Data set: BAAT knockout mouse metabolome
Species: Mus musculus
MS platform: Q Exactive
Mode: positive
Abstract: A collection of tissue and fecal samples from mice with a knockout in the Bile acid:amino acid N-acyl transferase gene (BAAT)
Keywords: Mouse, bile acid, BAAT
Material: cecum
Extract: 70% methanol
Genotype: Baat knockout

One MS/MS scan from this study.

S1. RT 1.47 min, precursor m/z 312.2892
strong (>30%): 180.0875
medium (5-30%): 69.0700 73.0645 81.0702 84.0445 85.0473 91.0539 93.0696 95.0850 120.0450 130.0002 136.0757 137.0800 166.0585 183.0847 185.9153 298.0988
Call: Main product ions: 95.0850 C7H11+, 93.0696 C7H9+, 69.0700 C5H9+. Best ion formula, uncertain: C19H38NO2+. Some main peaks are unassigned, so the spectrum may be mixed.
